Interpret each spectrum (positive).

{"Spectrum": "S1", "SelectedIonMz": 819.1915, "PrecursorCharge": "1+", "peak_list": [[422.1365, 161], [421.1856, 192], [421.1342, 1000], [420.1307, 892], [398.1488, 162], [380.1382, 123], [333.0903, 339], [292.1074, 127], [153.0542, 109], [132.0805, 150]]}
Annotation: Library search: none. Formula: undetermined. Small ions: 153.0542 C8H9O3+, 132.0805 C9H10N+. It comes off at 275 s.

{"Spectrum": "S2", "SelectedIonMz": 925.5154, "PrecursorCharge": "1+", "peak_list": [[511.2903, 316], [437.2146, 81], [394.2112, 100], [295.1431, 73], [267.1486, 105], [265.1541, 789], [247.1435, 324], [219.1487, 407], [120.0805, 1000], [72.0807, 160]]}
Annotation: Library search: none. Formula: undetermined. Small ions: 120.0805 C8H10N+, 72.0807 C4H10N+. Possible markers: 120.0805 (phenylalanine immonium). It comes off at 276 s.

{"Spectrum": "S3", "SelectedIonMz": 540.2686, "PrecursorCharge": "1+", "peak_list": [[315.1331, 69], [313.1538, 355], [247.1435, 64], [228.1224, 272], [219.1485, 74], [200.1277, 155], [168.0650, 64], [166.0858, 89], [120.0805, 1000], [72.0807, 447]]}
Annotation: Best ion formula, uncertain: C29H38N3O7+. (p = 0.59). It comes off at 277 s.
Peak formulas, by exact mass: m/z 72.0807 C4H10N+; m/z 120.0805 C8H10N+; m/z 166.0858 C9H12NO2+; m/z 168.0650 C8H10NO3+; m/z 200.1277 C10H18NO3+; m/z 219.1485 C13H19N2O+; m/z 228.1224 C11H18NO4+; m/z 247.1435 C14H19N2O2+; m/z 313.1538 C18H21N2O3+; m/z 315.1331 C17H19N2O4+

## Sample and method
Source given for the study: Alternaria
MS platform: Q Exactive
Time: 3 weeks
Material: fungal culture extract
Method: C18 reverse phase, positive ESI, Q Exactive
Extract: ethyl acetate
Project: Chemical and Genetic Fungal Diversity
Keywords: LCMS, ALTERNARIA
